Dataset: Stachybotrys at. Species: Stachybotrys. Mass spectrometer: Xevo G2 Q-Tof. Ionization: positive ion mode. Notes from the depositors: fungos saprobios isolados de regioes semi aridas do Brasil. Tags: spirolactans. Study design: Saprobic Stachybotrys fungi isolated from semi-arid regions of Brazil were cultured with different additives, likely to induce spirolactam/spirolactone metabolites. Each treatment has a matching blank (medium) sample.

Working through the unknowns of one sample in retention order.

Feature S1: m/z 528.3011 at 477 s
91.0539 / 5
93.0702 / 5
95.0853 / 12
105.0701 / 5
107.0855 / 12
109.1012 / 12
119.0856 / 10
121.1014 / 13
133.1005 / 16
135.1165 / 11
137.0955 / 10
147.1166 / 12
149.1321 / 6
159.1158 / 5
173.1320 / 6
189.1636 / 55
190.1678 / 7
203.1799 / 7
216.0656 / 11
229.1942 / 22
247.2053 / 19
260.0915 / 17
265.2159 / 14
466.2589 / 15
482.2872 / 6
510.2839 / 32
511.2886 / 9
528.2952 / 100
Ion formula probably C30H42NO7+. (p = 0.79).
Fragment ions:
  528.2952 C30H42NO7+ (precursor)
  510.2839 C30H40NO6+
  482.2872 C29H40NO5+
  466.2589 C28H36NO5+
  265.2159 C17H29O2+
  260.0915 C14H14NO4+
  247.2053 C17H27O+
  229.1942 C17H25+
  216.0656 C12H10NO3+
  203.1799 C15H23+
  189.1636 C14H21+
  173.1320 C13H17+
  159.1158 C12H15+
  149.1321 C11H17+
  147.1166 C11H15+
  137.0955 C9H13O+
  135.1165 C10H15+
  133.1005 C10H13+
  121.1014 C9H13+
  119.0856 C9H11+
  109.1012 C8H13+
  107.0855 C8H11+
  105.0701 C8H9+
  95.0853 C7H11+
  93.0702 C7H9+
  91.0539 C7H7+

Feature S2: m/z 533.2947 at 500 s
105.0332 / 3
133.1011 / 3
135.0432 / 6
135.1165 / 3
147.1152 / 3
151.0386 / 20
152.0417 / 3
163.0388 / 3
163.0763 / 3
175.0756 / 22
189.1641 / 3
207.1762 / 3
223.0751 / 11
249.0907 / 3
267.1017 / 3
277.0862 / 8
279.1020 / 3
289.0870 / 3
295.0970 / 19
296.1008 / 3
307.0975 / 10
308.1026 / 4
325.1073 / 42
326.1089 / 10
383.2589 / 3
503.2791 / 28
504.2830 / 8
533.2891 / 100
Ion formula probably C33H41O6+. A better scan would help confirm this. (p = 0.78).
Fragment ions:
  503.2791 C32H39O5+
  383.2589 C25H35O3+
  325.1073 C19H17O5+
  307.0975 C19H15O4+
  295.0970 C18H15O4+
  289.0870 C19H13O3+
  279.1020 C18H15O3+
  277.0862 C18H13O3+
  267.1017 C17H15O3+
  249.0907 C17H13O2+
  223.0751 C15H11O2+
  189.1641 C14H21+
  175.0756 C11H11O2+
  163.0388 C9H7O3+
  151.0386 C8H7O3+
  135.1165 C10H15+
  135.0432 C8H7O2+
  133.1011 C10H13+
  105.0332 C7H5O+

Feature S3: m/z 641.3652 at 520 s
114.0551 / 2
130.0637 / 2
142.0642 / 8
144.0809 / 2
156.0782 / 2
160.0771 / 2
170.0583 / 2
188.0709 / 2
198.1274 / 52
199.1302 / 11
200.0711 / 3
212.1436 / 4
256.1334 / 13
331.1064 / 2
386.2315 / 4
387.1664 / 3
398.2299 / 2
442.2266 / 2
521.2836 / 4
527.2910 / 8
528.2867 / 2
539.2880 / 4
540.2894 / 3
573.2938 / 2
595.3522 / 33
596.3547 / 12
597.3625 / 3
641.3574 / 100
Precursor loses CH2O2 to 595.3522. Low-mass fragments fit 142.0642 C10H8N+.

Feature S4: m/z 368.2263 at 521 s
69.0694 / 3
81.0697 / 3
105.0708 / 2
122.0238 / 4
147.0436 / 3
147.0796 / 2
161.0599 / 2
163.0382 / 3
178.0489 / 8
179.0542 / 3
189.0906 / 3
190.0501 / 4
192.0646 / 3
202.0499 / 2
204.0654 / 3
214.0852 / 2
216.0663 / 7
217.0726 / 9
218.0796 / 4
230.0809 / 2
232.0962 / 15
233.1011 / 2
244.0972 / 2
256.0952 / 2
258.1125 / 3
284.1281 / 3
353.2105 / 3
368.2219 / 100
Reads as calcium adduct ion (CaC16H39NO3Cl+). (p = 0.53)

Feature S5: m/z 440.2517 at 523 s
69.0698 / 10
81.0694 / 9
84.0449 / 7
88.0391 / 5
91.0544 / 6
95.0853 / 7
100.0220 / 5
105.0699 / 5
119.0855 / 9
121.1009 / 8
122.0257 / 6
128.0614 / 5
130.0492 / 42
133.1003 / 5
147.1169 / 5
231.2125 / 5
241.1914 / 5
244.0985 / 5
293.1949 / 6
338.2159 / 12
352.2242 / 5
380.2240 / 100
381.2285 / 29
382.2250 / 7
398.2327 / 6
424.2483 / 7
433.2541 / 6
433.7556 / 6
Ion formula probably C23H38NO5S+. (p = 0.73).
Fragment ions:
  398.2327 C21H36NO4S+
  380.2240 C21H34NO3S+
  338.2159 C19H32NO2S+
  244.0985 C11H18NO3S+
  231.2125 C14H31S+
  147.1169 C11H15+
  133.1003 C10H13+
  130.0492 C5H8NO3+
  122.0257 C3H8NO2S+
  121.1009 C9H13+
  119.0855 C9H11+
  105.0699 C8H9+
  100.0220 C4H6NS+
  95.0853 C7H11+
  91.0544 C7H7+
  88.0391 C3H6NO2+
  84.0449 C4H6NO+
  81.0694 C6H9+
  69.0698 C5H9+

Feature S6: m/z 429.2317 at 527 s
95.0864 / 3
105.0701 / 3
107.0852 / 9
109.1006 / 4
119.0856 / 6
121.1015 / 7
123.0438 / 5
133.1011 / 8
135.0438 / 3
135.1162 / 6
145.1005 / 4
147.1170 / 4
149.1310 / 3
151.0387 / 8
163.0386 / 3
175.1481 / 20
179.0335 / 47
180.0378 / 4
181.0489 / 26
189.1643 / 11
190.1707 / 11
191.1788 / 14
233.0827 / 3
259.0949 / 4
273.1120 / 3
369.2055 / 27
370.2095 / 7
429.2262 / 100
Tentatively CC(=O)OC1CCC2(C)C(CCC(C)C23Cc2c(O)cc4c(c2O3)COC4=O)C1(C)C or a related isomer (C25H32O6, [M+H]+). (p = 0.65).
Fragment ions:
  429.2262 C25H33O6+ (precursor)
  369.2055 C23H29O4+
  273.1120 C16H17O4+
  259.0949 C15H15O4+
  191.1788 C14H23+
  190.1707 C14H22+•
  189.1643 C14H21+
  181.0489 C9H9O4+
  179.0335 C9H7O4+
  175.1481 C13H19+
  163.0386 C9H7O3+
  151.0387 C8H7O3+
  149.1310 C11H17+
  147.1170 C11H15+
  145.1005 C11H13+
  135.1162 C10H15+
  135.0438 C8H7O2+
  133.1011 C10H13+
  123.0438 C7H7O2+
  121.1015 C9H13+
  119.0856 C9H11+
  109.1006 C8H13+
  107.0852 C8H11+
  105.0701 C8H9+
  95.0864 C7H11+

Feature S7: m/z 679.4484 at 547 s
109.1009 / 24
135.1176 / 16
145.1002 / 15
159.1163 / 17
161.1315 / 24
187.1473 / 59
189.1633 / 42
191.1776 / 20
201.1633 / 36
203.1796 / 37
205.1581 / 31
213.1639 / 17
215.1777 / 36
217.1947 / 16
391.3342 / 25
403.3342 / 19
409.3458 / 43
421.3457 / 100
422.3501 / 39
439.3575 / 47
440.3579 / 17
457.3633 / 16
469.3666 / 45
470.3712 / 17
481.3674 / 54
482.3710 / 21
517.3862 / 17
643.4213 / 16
C38H63O10+; most likely C38H62O10 as [M+H]+. No structure assigned. (p = 0.82).
Fragment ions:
  643.4213 C38H59O8+
  517.3862 C32H53O5+
  481.3674 C32H49O3+
  469.3666 C31H49O3+
  439.3575 C30H47O2+
  421.3457 C30H45O+
  409.3458 C29H45O+
  391.3342 C29H43+
  217.1947 C16H25+
  215.1777 C16H23+
  213.1639 C16H21+
  205.1581 C14H21O+
  203.1796 C15H23+
  201.1633 C15H21+
  189.1633 C14H21+
  187.1473 C14H19+
  161.1315 C12H17+
  159.1163 C12H15+
  145.1002 C11H13+
  135.1176 C10H15+
  109.1009 C8H13+

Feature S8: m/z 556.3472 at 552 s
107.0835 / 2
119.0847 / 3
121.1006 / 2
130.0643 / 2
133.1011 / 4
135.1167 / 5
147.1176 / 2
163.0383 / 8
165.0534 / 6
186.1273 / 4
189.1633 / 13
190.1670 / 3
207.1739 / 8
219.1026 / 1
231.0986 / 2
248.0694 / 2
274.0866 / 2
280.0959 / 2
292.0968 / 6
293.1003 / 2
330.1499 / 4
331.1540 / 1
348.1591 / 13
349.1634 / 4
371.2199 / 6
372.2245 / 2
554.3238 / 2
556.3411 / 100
Low-mass fragments fit 147.1176 C11H15+, 135.1167 C10H15+, 133.1011 C10H13+, 130.0643 C9H8N+, 121.1006 C9H13+, 119.0847 C9H11+. Ranked ion formulas (unconfirmed): C36H46NO4+, score 0.48.

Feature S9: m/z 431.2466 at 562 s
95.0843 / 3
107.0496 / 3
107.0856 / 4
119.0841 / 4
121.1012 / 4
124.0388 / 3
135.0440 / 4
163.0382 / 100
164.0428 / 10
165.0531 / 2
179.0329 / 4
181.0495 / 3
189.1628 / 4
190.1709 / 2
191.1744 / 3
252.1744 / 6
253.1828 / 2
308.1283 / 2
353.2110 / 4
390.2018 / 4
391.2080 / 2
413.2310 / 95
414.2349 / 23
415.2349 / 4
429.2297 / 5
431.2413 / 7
[M+H]+ of C25H34O6; probably Stachybotrysin B, CC(=O)OC1CCC2(C)C(CCC(C)C23Cc2c(O)cc(CO)c(C=O)c2O3)C1(C)C or a near isomer. (p = 0.73).
Fragment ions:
  431.2413 C25H35O6+ (precursor)
  413.2310 C25H33O5+
  353.2110 C23H29O3+
  189.1628 C14H21+
  163.0382 C9H7O3+
  135.0440 C8H7O2+
Chance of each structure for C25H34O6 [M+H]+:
  Stachybotrysin B, CC(=O)OC1CCC2(C)C(CCC(C)C23Cc2c(O)cc(CO)c(C=O)c2O3)C1(C)C (0.25)
  Myrothecisin C, CC(=O)OC1CC=C2C(CCC(C)C2(C)Cc2c(O)cc(CO)c(C=O)c2O)C1(C)C (0.06)
  Hongoquercin B, CC(=O)OC1CCC2(C)C3Cc4c(cc(C)c(C(=O)O)c4O)OC3(C)CCC2C1(C)C (0.04)
  CC(=O)OC1CCC2(C)C(CCC(C)C23Cc2c(cc(CO)c(C=O)c2O)O3)C1(C)C (in silico) (0.03)
  none of these (0.62)

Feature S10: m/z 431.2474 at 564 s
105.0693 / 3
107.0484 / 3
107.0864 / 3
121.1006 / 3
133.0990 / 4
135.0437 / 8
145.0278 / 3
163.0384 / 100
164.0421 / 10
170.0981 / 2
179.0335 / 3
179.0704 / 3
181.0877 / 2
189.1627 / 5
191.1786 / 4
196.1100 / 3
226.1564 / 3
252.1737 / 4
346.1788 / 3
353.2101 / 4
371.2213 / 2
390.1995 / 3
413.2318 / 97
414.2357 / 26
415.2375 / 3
[M+H]+ of C25H34O6; probably Stachybotrysin B, CC(=O)OC1CCC2(C)C(CCC(C)C23Cc2c(O)cc(CO)c(C=O)c2O3)C1(C)C or a near isomer. (p = 0.74).
Fragment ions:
  413.2318 C25H33O5+
  191.1786 C14H23+
  189.1627 C14H21+
  163.0384 C9H7O3+
  135.0437 C8H7O2+
Chance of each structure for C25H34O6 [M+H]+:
  Stachybotrysin B, CC(=O)OC1CCC2(C)C(CCC(C)C23Cc2c(O)cc(CO)c(C=O)c2O3)C1(C)C (0.25)
  Myrothecisin C, CC(=O)OC1CC=C2C(CCC(C)C2(C)Cc2c(O)cc(CO)c(C=O)c2O)C1(C)C (0.06)
  Hongoquercin B, CC(=O)OC1CCC2(C)C3Cc4c(cc(C)c(C(=O)O)c4O)OC3(C)CCC2C1(C)C (0.04)
  CC(=O)OC1CCC2(C)C(CCC(C)C23Cc2c(cc(CO)c(C=O)c2O)O3)C1(C)C (in silico) (0.03)
  none of these (0.62)

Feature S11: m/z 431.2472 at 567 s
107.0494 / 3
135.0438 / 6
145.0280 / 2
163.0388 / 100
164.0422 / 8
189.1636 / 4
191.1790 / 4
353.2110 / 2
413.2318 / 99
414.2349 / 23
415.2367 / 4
[M+H]+ of C25H34O6; probably Stachybotrysin B, CC(=O)OC1CCC2(C)C(CCC(C)C23Cc2c(O)cc(CO)c(C=O)c2O3)C1(C)C or a near isomer. (p = 0.74).
Fragment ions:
  413.2318 C25H33O5+
  189.1636 C14H21+
  163.0388 C9H7O3+
  135.0438 C8H7O2+
Chance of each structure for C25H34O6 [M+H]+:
  Stachybotrysin B, CC(=O)OC1CCC2(C)C(CCC(C)C23Cc2c(O)cc(CO)c(C=O)c2O3)C1(C)C (0.25)
  Myrothecisin C, CC(=O)OC1CC=C2C(CCC(C)C2(C)Cc2c(O)cc(CO)c(C=O)c2O)C1(C)C (0.06)
  Hongoquercin B, CC(=O)OC1CCC2(C)C3Cc4c(cc(C)c(C(=O)O)c4O)OC3(C)CCC2C1(C)C (0.04)
  CC(=O)OC1CCC2(C)C(CCC(C)C23Cc2c(cc(CO)c(C=O)c2O)O3)C1(C)C (in silico) (0.03)
  none of these (0.62)

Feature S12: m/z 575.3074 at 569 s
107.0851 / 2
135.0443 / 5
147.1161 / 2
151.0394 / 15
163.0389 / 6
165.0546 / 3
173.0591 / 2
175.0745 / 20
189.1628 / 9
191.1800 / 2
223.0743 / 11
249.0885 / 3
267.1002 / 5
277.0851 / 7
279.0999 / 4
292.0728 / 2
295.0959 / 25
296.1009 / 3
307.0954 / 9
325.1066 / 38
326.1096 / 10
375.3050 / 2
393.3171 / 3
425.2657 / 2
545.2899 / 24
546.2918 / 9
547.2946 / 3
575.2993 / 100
Precursor loses CH2O to 545.2899. Low-mass fragments fit 147.1161 C11H15+, 107.0851 C8H11+.

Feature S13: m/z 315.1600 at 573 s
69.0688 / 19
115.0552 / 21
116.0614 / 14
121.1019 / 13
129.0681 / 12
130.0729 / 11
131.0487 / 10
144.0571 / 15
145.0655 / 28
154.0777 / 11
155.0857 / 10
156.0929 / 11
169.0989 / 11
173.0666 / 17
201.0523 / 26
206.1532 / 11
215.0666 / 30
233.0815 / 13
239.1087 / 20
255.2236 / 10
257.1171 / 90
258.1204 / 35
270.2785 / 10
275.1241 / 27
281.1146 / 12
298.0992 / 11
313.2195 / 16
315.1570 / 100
Ion formula probably C17H24NaO4+. A better scan would help confirm this. (p = 0.61).
Fragment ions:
  315.1570 C17H24NaO4+ (precursor)
  275.1241 C14H20NaO4+
  215.0666 C11H12NaO3+
  201.0523 C10H10NaO3+
  156.0929 C12H12+•
  155.0857 C12H11+
  154.0777 C12H10+•
  145.0655 C10H9O+
  144.0571 C10H8O+•
  131.0487 C9H7O+
  121.1019 C9H13+
  116.0614 C9H8+•
  69.0688 C5H9+

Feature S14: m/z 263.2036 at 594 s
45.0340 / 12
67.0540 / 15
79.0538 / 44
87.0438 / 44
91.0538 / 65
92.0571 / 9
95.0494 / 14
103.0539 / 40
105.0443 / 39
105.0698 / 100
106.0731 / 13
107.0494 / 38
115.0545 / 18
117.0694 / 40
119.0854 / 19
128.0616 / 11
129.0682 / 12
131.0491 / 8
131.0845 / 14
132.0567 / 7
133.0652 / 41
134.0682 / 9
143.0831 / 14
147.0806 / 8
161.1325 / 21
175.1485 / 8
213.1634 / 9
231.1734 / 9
Ion formula probably C17H27O2+. (p = 0.79).
Fragment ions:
  231.1734 C16H23O+
  213.1634 C16H21+
  175.1485 C13H19+
  161.1325 C12H17+
  147.0806 C10H11O+
  133.0652 C9H9O+
  131.0845 C10H11+
  131.0491 C9H7O+
  128.0616 C10H8+•
  119.0854 C9H11+
  117.0694 C9H9+
  115.0545 C9H7+
  107.0494 C7H7O+
  105.0698 C8H9+
  103.0539 C8H7+
  95.0494 C6H7O+
  91.0538 C7H7+
  87.0438 C4H7O2+
  79.0538 C6H7+
  67.0540 C5H7+
  45.0340 C2H5O+

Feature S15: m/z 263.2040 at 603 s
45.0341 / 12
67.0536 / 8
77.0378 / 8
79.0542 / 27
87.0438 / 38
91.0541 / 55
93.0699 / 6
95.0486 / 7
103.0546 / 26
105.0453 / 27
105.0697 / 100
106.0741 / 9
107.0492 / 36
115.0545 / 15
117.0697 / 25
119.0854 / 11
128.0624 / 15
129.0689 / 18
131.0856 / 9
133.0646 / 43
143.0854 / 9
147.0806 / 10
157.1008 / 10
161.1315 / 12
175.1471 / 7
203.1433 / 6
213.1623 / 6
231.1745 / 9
Ion formula probably C17H27O2+. (p = 0.79).
Fragment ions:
  231.1745 C16H23O+
  213.1623 C16H21+
  203.1433 C14H19O+
  175.1471 C13H19+
  161.1315 C12H17+
  147.0806 C10H11O+
  143.0854 C11H11+
  133.0646 C9H9O+
  131.0856 C10H11+
  129.0689 C10H9+
  128.0624 C10H8+•
  119.0854 C9H11+
  117.0697 C9H9+
  115.0545 C9H7+
  107.0492 C7H7O+
  105.0697 C8H9+
  103.0546 C8H7+
  95.0486 C6H7O+
  93.0699 C7H9+
  91.0541 C7H7+
  87.0438 C4H7O2+
  79.0542 C6H7+
  77.0378 C6H5+
  67.0536 C5H7+
  45.0341 C2H5O+
